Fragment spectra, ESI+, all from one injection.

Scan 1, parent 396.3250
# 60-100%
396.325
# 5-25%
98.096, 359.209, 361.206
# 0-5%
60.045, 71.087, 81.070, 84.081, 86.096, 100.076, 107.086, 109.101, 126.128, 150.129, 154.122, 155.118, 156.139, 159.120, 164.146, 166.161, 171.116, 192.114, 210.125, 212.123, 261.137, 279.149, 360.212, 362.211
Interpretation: Composition C27H42NO+; not identified further. This scan alone may not settle the call. Retention time: 7.6 min.

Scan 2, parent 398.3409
# 60-100%
398.341 [C27H44NO+ (precursor)]
# 5-25%
98.096 [C6H12N+]
# 0-5%
99.100, 126.127 [C8H16N+], 158.154 [C9H20NO+]
Interpretation: Tentatively Solanidine, CC1CCC2C(C)C3C(CC4C5CC=C6CC(O)CCC6(C)C5CCC43C)N2C1 (C27H43NO, [M+H]+). Likely class: Steroids and steroid derivatives. (p = 0.56). Retention time: 7.6 min.
Structure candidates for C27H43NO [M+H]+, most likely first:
- Solanidine, CC1CCC2C(C)C3C(CC4C5CC=C6CC(O)CCC6(C)C5CCC43C)N2C1, p=0.56
- CC1=C2CC3C(CC=C4CC(O)CCC43C)C2CCC1C(C)C1CCC(C)CN1, p=0.05
- not listed, p=0.39

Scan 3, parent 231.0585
# 60-100%
144.045 [C9H6NO+ loss of C3H5NS]
# 25-60%
116.049 [C8H6N+]
# 5-25%
88.022 [C3H6NS+], 89.039 [C7H5+], 145.048
# 0-5%
117.053, 231.059 [C12H11N2OS+ (precursor)]
Interpretation: Tentatively 3-(4,5-dihydro-1,3-thiazole-2-carbonyl)-1H-indole, O=C(C1=NCCS1)c1c[nH]c2ccccc12 (C12H10N2OS, [M+H]+). (p = 0.56). Retention time: 7.5 min.
Structure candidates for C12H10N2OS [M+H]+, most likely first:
- 3-(4,5-dihydro-1,3-thiazole-2-carbonyl)-1H-indole, O=C(C1=NCCS1)c1c[nH]c2ccccc12, p=0.56
- not listed, p=0.44

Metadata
Organism: Streptomyces coelicolor
MS platform: ESI-qQTOF Impact II
Preparation in this study: Ethyl acetate extraction of 100 ml cultures, resuspended in DMSO; UPLC BEH C18 with water/acetonitrile gradient, Bruker Impact II qTOF, positive mode, data-dependent MS/MS.
Medium: A1 medium
Genotype: heterologous expression of epn/tmc cluster
Extract: ethyl acetate crude extract
Method: positive mode LC-MS/MS
Strain: M1146-epn/tmc
Dataset: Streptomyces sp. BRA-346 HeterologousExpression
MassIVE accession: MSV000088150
